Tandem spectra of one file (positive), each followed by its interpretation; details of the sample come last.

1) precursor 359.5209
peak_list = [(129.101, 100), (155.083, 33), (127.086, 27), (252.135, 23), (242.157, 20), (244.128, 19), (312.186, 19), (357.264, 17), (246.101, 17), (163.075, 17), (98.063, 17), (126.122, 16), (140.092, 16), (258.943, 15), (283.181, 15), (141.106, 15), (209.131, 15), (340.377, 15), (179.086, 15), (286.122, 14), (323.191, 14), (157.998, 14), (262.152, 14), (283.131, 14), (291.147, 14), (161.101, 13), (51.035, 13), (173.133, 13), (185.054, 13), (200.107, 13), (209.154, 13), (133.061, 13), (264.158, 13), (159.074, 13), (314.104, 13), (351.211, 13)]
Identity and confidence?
Low-mass fragments fit 140.092 C5H10N5+. Observed at 1.1 min.

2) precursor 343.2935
peak_list = [(240.231, 100, "C15H30NO+"), (241.233, 23), (95.088, 17), (149.056, 15), (183.173, 13, "C12H23O+"), (121.099, 12), (233.188, 12), (244.262, 12, "C15H34NO+"), (181.127, 11), (276.128, 10), (258.141, 10), (297.178, 9), (136.927, 9), (195.161, 9), (119.084, 9), (147.121, 8), (123.153, 8), (174.042, 8), (242.228, 8), (199.110, 8), (304.075, 8), (163.078, 8), (195.066, 8), (98.061, 7), (297.243, 7, "C18H33O3+"), (116.071, 7, "C5H10NO2+"), (173.034, 7), (131.087, 7), (151.104, 7), (156.030, 7), (210.984, 7), (96.041, 7), (151.072, 7), (239.166, 7), (191.092, 7), (150.067, 7)]
Best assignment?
Ion formula C19H39N2O3+; adduct and structure open. A better scan would help confirm this. Confidence 0.94. Observed at 5.1 min.

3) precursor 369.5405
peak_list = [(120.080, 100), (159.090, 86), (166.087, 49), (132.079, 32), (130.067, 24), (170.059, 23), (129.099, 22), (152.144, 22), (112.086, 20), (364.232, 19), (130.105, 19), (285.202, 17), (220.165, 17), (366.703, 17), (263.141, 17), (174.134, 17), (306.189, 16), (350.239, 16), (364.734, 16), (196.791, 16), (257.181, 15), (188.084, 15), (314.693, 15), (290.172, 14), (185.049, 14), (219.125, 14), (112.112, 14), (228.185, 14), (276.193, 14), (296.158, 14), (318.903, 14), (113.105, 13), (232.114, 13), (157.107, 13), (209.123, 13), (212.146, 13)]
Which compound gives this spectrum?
Low-mass fragments fit 166.087 C9H12NO2+, 120.080 C8H10N+, 112.112 C7H14N+. Observed at 4.1 min.

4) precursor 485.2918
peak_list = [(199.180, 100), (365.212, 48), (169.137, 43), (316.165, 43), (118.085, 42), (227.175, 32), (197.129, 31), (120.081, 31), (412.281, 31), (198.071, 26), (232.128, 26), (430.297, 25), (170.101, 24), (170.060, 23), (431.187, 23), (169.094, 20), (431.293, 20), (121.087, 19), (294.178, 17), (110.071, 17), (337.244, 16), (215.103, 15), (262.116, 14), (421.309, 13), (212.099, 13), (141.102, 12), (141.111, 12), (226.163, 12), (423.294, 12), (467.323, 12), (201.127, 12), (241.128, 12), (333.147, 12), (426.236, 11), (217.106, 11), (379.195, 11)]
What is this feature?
Low-mass fragments fit 120.081 C8H10N+, 110.071 C5H8N3+. Observed at 4.2 min.

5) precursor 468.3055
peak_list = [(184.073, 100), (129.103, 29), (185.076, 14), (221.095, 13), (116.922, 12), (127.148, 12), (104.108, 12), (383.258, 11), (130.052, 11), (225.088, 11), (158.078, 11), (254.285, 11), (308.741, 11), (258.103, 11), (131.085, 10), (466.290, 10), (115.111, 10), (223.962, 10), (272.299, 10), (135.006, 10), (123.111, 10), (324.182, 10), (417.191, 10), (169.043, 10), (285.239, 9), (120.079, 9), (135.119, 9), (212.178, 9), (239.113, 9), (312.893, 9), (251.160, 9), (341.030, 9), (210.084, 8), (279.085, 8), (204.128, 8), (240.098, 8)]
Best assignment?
Low-mass fragments fit 131.085 C10H11+, 129.103 C6H13N2O+, 127.148 C9H19+. Observed at 5.3 min.

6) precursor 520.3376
peak_list = [(184.073, 100, "C5H15NO4P+"), (339.287, 35, "C21H39O3+"), (338.277, 25), (168.009, 23), (251.125, 15), (102.056, 14, "C4H8NO2+"), (352.300, 14, "C25H38N+"), (185.084, 14, "C12H11NO+•"), (233.118, 14, "C14H17O3+"), (230.078, 13, "C6H17NO6P+"), (107.090, 13), (260.128, 13, "C15H18NO3+"), (193.051, 13, "C10H9O4+"), (199.076, 13, "C13H11O2+"), (189.160, 13), (110.075, 12), (175.147, 12, "C13H19+"), (353.128, 12), (461.222, 12), (111.116, 12, "C8H15+"), (120.965, 12), (133.100, 12, "C10H13+"), (278.866, 12), (311.278, 12), (503.266, 12), (346.163, 12), (105.112, 12), (130.063, 12), (302.953, 12), (348.226, 12), (104.105, 11), (265.251, 11, "C18H33O+"), (97.103, 11), (163.154, 11), (314.146, 11), (123.053, 11)]
What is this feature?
Ion C26H51NO7P+, likely [M+H]+ of C26H50NO7P; structure open. Class: Glycerophospholipids. A better scan would help confirm this. Confidence 0.82. Observed at 5.0 min.

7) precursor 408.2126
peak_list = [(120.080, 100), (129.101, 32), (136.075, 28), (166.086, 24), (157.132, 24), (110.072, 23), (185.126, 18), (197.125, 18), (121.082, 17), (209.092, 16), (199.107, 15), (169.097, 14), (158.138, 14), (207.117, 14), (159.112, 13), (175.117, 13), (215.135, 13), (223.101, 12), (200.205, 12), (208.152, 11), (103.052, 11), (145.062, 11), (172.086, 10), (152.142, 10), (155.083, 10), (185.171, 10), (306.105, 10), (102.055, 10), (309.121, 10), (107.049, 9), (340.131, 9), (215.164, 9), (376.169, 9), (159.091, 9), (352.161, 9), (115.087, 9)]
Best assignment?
Low-mass fragments fit 159.091 C10H11N2+, 115.087 C5H11N2O+, 102.055 C4H8NO2+. Observed at 3.4 min.

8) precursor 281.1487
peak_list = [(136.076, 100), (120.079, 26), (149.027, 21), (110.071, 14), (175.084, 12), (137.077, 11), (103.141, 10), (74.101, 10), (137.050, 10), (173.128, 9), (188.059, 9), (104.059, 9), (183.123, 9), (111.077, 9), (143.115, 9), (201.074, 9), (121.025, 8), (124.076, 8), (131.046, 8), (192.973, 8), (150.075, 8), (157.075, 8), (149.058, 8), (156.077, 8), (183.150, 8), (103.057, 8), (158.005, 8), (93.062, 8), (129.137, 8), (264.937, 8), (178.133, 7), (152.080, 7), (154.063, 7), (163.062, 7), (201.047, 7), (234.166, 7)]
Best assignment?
Low-mass fragments fit 124.076 C7H10NO+. Ranked ion formulas (unconfirmed): C14H21N2O4+, score 0.15. Observed at 1.0 min.

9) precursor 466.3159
peak_list = [(319.237, 100), (337.252, 95, "C24H33O+"), (209.131, 69, "C16H17+"), (412.287, 63, "C26H38NO3+"), (158.081, 63, "C7H12NO3+"), (227.142, 63, "C16H19O+"), (225.162, 49), (241.193, 34), (143.084, 34), (413.288, 33, "C23H41O6+"), (338.255, 32), (197.129, 29), (158.103, 29), (195.115, 26, "C15H15+"), (185.134, 26), (255.176, 25), (133.101, 23, "C10H13+"), (173.132, 22, "C13H17+"), (199.149, 22, "C15H19+"), (224.129, 22, "C12H18NO3+"), (320.241, 22), (159.118, 21), (241.165, 21), (296.240, 21), (295.242, 20), (213.163, 20, "C16H21+"), (295.203, 20), (109.101, 19, "C8H13+"), (239.185, 19), (243.228, 19), (411.752, 19), (307.153, 19, "C17H23O5+"), (159.084, 18), (149.101, 17), (167.095, 16), (223.035, 16)]
What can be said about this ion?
Ion formula C26H44NO6+; adduct and structure open. Class: Steroids and steroid derivatives. Confidence 1.00. Observed at 4.6 min.

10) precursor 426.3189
peak_list = [(355.261, 100, "C24H35O2+"), (356.264, 41), (273.181, 17), (159.118, 16), (247.163, 15), (213.161, 15), (199.148, 13, "C15H19+"), (227.178, 11, "C17H23+"), (255.208, 10), (245.153, 10), (147.116, 9, "C11H15+"), (337.250, 9, "C24H33O+"), (319.240, 8), (246.149, 7), (193.123, 7, "C12H17O2+"), (227.142, 7, "C16H19O+"), (338.251, 7), (161.132, 7, "C12H17+"), (241.193, 7), (195.135, 6), (123.080, 6, "C8H11O+"), (299.200, 6), (259.165, 6), (145.099, 6), (211.144, 6), (185.130, 6), (119.086, 6, "C9H11+"), (201.163, 6, "C15H21+"), (261.182, 5), (254.201, 5), (163.110, 5), (356.315, 5, "C21H42NO3+"), (228.181, 5), (185.091, 5), (357.265, 4), (373.276, 4)]
Which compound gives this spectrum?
[M+NH4]+ of C24H40O5; probably cholic acid, CC(CCC(=O)O)C1CCC2C3C(O)CC4CC(O)CCC4(C)C3CC(O)C12C or a near isomer. Class: Steroids and steroid derivatives. A better scan would help confirm this. Confidence 0.81. Observed at 5.1 min.
Chance of each structure for C24H40O5 [M+NH4]+: cholic acid, CC(CCC(=O)O)C1CCC2C3C(O)CC4CC(O)CCC4(C)C3CC(O)C12C 0.20; Muricholic acid, CC(CCC(=O)O)C1CCC2C3C(O)C(O)C4CC(O)CCC4(C)C3CCC12C 0.12; 1,3,12-Trihydroxycholan-24-oic acid, CC(CCC(=O)O)C1CCC2C3CCC4CC(O)CC(O)C4(C)C3CC(O)C12C 0.07; avicholic acid, CC(CCC(=O)O)C1C(O)CC2C3C(O)CC4CC(O)CCC4(C)C3CCC21C 0.04; CC(CCC(=O)O)C1CCC2C3C(O)CC4CCC(O)CC4(C)C3CC(O)C12C 0.03; other 0.54

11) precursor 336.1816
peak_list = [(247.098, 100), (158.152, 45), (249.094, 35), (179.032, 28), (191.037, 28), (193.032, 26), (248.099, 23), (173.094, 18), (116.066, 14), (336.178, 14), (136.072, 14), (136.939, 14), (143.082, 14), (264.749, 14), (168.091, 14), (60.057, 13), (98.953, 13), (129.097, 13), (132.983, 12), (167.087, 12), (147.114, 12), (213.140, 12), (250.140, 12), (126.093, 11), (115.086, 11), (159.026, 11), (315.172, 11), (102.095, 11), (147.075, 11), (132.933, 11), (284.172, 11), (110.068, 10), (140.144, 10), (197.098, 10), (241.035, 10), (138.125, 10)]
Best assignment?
Tentatively Hydroxychloroquine, CCN(CCO)CCCC(C)Nc1ccnc2cc(Cl)ccc12 (C18H26ClN3O, [M+H]+). Some main peaks are unassigned, so the spectrum may be mixed. Observed at 2.3 min.

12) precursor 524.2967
peak_list = [(339.289, 100, "C21H39O3+"), (340.291, 34), (352.273, 22), (337.270, 22), (155.008, 19), (121.101, 15, "C9H13+"), (136.073, 13), (109.103, 12), (111.118, 12, "C8H15+"), (184.073, 12, "C5H15NO4P+"), (173.019, 10), (120.967, 9, "C2H2O4P+"), (251.220, 8), (129.101, 8), (396.179, 8, "C16H31NO8P+"), (266.254, 8), (168.153, 8), (350.916, 8), (265.246, 8), (371.201, 8), (106.064, 7, "C7H8N+"), (159.034, 7), (106.046, 7), (185.074, 7), (241.925, 7), (341.288, 7), (113.147, 7), (310.150, 7), (236.239, 7), (111.075, 7), (149.131, 7, "C11H17+"), (163.146, 7), (197.162, 7), (347.254, 7), (432.274, 7, "C18H43NO8P+"), (247.248, 7)]
Identity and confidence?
Probably LPS 18:1, C24H46NO9P, as [M+H]+. Confidence 0.75. Observed at 5.1 min.

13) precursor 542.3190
peak_list = [(184.071, 100), (483.245, 37, "C23H41NaO7P+"), (146.981, 16, "C2H5NaO4P+"), (129.101, 15), (151.148, 15, "C11H19+"), (185.078, 14, "C7H14NaO4+"), (201.123, 14), (120.084, 14), (457.230, 14, "C21H39NaO7P+"), (484.242, 13, "C22H40NNaO7P+"), (303.129, 12), (339.290, 12, "C21H39O3+"), (125.070, 12), (483.311, 12, "C26H46NO5P+•"), (244.257, 12), (344.323, 11), (152.154, 11), (180.104, 11), (388.972, 11), (337.274, 11, "C21H37O3+"), (533.421, 11), (184.107, 10), (105.110, 10), (208.037, 10), (247.203, 10, "C15H28NaO+"), (433.233, 10), (175.050, 10, "C5H13NaO3P+"), (275.042, 10), (429.286, 10), (104.105, 10), (127.068, 10), (427.139, 10), (437.187, 10), (235.101, 10), (379.395, 10), (227.171, 9)]
Best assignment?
Ion formula probably C26H50NNaO7P+. Another ion of the same compound would help confirm this. Confidence 0.51. Observed at 5.4 min.

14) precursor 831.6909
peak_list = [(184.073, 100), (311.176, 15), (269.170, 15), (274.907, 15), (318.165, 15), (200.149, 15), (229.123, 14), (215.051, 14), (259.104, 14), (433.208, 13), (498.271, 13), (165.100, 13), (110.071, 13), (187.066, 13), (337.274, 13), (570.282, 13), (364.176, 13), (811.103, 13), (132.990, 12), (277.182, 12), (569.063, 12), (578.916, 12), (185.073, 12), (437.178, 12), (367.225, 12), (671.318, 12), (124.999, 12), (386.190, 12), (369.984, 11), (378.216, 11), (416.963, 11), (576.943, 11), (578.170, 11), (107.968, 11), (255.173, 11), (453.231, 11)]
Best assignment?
Ion formula probably C47H96N2O7P+. A better scan would help confirm this. Observed at 5.2 min.

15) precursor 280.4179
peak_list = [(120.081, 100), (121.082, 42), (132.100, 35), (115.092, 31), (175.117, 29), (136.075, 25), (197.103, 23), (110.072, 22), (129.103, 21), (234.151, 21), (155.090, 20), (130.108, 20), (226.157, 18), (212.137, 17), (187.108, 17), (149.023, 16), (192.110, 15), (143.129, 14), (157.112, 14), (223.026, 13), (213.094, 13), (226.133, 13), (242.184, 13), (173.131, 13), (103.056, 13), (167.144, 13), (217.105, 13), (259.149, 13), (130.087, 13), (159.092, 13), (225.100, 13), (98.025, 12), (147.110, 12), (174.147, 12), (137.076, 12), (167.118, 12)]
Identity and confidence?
Unassigned. Observed at 2.8 min.

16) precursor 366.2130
peak_list = [(173.129, 100, "C8H17N2O2+"), (129.103, 96, "C6H13N2O+"), (110.071, 46, "C5H8N3+"), (217.117, 34, "C9H17N2O4+"), (120.083, 34), (132.101, 32, "C6H14NO2+"), (298.155, 27), (301.145, 23), (166.084, 22, "C7H10N4O+•"), (186.121, 21), (262.138, 18), (229.155, 17, "C11H21N2O3+"), (157.130, 17), (111.070, 15), (128.109, 15), (361.204, 15), (185.162, 14), (201.125, 14, "C12H15N3+•"), (130.104, 14), (226.123, 14, "C15H16NO+"), (227.101, 14, "C10H15N2O4+"), (155.083, 14), (207.114, 13, "C11H15N2O2+"), (170.059, 13, "C11H8NO+"), (174.134, 13), (159.095, 13), (197.165, 12, "C11H21N2O+"), (244.164, 12, "C11H22N3O3+"), (223.155, 12, "C11H19N4O+"), (156.077, 12, "C6H10N3O2+"), (356.192, 12), (167.120, 11), (207.158, 11, "C10H23O4+"), (248.156, 11), (283.191, 11), (112.088, 11)]
What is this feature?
Ion formula probably C17H28N5O4+. The call may need more than this one scan. Confidence 0.57. Observed at 3.2 min.
Chance of each structure for C17H27N5O4 [M+H]+: CCC(C)C(NC(=O)C(N)Cc1cnc[nH]1)C(=O)N1CCCC1C(=O)O 0.06; CC(C)CC(NC(=O)C(N)Cc1cnc[nH]1)C(=O)N1CCCC1C(=O)O 0.04; other 0.90

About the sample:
Organism listed for the study: Pseudomonas aeruginosa group
MS platform: maXis
This injection: health: cystic fibrosis; material: sputum (uncultured)
Data set: WinCF pH Experiments
Repository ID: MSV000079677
